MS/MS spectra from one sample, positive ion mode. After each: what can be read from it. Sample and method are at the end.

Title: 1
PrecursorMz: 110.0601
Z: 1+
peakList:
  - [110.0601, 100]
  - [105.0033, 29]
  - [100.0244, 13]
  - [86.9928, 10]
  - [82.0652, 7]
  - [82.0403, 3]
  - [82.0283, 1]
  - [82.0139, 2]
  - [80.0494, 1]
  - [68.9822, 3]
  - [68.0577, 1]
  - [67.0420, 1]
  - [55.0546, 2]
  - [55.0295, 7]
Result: The ion is C6H8NO+. Retention 3.7 min.

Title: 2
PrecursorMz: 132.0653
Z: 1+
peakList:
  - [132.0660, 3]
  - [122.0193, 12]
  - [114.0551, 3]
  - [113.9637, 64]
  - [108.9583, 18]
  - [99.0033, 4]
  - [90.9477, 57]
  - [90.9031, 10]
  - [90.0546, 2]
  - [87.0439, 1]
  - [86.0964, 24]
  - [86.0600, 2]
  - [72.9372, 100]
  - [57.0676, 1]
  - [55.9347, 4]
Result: Best ion formula, uncertain: C5H10NO3+. Possibly formed in the source. Much of the strong signal is not assigned to this ion. Retention 3.8 min.

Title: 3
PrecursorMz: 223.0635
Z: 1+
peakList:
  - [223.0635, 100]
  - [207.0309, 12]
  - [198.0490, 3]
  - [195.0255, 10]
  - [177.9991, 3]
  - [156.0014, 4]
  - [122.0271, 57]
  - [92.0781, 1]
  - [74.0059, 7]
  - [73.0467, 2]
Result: Reads as siloxane background ion. This scan alone may not settle the call. Confidence 0.93. Retention 3.8 min.

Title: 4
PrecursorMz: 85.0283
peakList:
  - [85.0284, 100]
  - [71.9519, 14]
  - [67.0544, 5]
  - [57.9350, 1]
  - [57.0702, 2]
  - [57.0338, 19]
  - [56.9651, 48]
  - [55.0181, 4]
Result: Ion C4H5O2+, likely [M+H]+ of C4H4O2; structure open. Retention 3.9 min.

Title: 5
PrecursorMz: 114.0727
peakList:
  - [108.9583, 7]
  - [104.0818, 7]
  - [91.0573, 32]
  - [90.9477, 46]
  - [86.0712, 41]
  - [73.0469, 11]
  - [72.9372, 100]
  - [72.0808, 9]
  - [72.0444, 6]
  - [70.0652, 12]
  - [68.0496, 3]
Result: Unknown. Retention 3.9 min.

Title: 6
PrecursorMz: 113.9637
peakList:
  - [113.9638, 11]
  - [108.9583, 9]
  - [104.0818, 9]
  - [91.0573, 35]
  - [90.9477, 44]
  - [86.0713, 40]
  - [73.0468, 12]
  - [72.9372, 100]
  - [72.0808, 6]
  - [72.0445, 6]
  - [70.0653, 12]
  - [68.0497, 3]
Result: Probably not a sample metabolite as such: iron adduct ion, FeC2H4NO+. Confidence 0.95. Retention 3.9 min.

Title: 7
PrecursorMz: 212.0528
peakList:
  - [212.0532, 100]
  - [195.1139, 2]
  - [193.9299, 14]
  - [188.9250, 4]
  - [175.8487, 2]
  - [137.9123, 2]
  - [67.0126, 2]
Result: Best ion formula, uncertain: C7H11NNaO5+. This scan alone may not settle the call. Retention 3.9 min.

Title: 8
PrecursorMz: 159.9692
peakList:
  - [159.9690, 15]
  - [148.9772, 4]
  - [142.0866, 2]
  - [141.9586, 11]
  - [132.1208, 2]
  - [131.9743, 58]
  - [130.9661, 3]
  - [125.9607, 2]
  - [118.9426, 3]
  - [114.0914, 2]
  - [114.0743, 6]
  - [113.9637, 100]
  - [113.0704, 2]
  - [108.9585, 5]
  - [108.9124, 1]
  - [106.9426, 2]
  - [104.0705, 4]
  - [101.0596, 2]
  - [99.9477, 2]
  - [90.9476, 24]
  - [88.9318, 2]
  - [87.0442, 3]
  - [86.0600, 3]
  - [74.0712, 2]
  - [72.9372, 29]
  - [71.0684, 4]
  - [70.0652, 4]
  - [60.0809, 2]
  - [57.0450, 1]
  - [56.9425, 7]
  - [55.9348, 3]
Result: Reads as inorganic or metal-containing ion. Confidence 0.80. Retention 3.9 min.

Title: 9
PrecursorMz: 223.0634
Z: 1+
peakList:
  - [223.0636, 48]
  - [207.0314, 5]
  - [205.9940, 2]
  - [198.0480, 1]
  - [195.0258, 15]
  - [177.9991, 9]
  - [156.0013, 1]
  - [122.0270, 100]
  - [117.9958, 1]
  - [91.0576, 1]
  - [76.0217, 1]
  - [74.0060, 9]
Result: Reads as siloxane background ion. This scan alone may not settle the call. Confidence 0.93. Retention 3.9 min.

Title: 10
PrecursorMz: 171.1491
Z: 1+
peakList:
  - [171.1492, 100, "C9H19N2O+ precursor"]
  - [153.0650, 2]
  - [153.0409, 3]
  - [141.9713, 1]
  - [116.9665, 2]
  - [100.0755, 1]
  - [98.9312, 1]
  - [89.0709, 51, "C3H9N2O+"]
  - [85.0761, 2, "C4H9N2+"]
  - [83.0857, 6, "C6H11+"]
  - [72.0445, 25, "C3H6NO+"]
  - [55.0545, 2, "C4H7+"]
Result: Ion C9H19N2O+, likely [M+H]+ of C9H18N2O; structure open. Confidence 0.89. Retention 3.9 min.
Structure candidates for C9H18N2O [M+H]+, most likely first: 0.28 3-Cyclohexyl-1,1-dimethylurea, CN(C)C(=O)NC1CCCCC1; 0.72 not listed

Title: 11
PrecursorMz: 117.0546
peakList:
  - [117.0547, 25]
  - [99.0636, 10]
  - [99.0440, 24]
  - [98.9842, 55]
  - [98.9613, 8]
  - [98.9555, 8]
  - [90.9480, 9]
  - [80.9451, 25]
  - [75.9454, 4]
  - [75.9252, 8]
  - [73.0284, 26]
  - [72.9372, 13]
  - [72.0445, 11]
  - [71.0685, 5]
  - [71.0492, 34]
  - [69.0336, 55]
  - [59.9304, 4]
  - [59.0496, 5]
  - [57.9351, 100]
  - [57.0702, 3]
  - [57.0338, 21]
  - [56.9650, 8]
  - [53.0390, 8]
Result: Ion C5H9O3+, likely [M+H]+ of C5H8O3; structure open. Retention 3.9 min.

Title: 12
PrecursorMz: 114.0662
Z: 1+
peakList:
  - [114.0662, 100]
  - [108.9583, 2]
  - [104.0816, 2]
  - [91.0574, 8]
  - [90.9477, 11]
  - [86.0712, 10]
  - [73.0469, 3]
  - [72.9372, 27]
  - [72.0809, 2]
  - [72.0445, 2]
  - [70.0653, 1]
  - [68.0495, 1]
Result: The ion is C4H8N3O+. This scan alone may not settle the call. Retention 3.9 min.

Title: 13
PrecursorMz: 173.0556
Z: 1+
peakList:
  - [173.0579, 5]
  - [163.0046, 4]
  - [155.0450, 18, "C6H7N2O3+"]
  - [137.0708, 5]
  - [136.9205, 3]
  - [114.0917, 6]
  - [102.0551, 7, "C4H8NO2+"]
  - [92.0809, 8]
  - [84.0445, 100, "C4H6NO+"]
  - [82.0156, 3]
  - [76.9690, 4]
  - [66.9999, 4]
Result: Ion C6H9N2O4+, likely [M+H]+ of C6H8N2O4; structure open. Confidence 0.77. Retention 4.0 min.
Structure candidates, most likely first: 0.25 hydantoin-5-propionic acid, O=C(O)CCC1NC(=O)NC1=O as [M+H]+; 0.04 N-carbamyl-glutamine, NC(=O)NC(CCC(=O)O)C(=O)O as [M+H-H2O]+; 0.71 not listed

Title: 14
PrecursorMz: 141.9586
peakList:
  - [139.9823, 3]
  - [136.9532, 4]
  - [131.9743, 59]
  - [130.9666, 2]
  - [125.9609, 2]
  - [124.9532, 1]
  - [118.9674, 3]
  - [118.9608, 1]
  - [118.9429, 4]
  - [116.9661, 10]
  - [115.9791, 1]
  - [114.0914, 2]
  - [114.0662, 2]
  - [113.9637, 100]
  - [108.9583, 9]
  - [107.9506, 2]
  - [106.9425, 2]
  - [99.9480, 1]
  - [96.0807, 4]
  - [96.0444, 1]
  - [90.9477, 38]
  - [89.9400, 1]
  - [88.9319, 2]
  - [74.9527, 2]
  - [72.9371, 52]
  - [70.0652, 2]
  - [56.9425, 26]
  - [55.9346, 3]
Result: Reads as inorganic or metal-containing ion. Confidence 0.80. Retention 4.0 min.

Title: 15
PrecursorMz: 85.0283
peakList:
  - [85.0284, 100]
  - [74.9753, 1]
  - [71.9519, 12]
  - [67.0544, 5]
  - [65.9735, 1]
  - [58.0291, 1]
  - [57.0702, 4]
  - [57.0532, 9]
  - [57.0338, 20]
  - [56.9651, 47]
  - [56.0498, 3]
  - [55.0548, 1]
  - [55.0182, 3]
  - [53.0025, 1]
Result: Ion C4H5O2+, likely [M+H]+ of C4H4O2; structure open. Retention 4.0 min.

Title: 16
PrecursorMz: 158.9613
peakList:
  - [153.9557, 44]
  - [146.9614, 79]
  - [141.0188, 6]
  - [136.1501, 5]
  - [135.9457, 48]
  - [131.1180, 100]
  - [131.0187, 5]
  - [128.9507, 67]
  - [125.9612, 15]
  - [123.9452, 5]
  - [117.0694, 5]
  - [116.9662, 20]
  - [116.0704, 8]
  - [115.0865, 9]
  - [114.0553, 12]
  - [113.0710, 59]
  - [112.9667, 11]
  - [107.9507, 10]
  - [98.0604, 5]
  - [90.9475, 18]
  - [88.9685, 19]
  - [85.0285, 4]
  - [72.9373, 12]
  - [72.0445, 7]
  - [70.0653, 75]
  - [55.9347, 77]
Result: Reads as inorganic or metal-containing ion. Confidence 0.80. Retention 4.0 min.

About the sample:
Organism: Homo sapiens
Preparation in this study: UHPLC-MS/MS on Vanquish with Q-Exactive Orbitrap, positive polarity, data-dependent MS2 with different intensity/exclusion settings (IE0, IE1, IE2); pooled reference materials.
This injection: method: LC-MS/MS positive, data-dependent MS2 setting IE0; material: urine; treatment: nonsmokers
Project: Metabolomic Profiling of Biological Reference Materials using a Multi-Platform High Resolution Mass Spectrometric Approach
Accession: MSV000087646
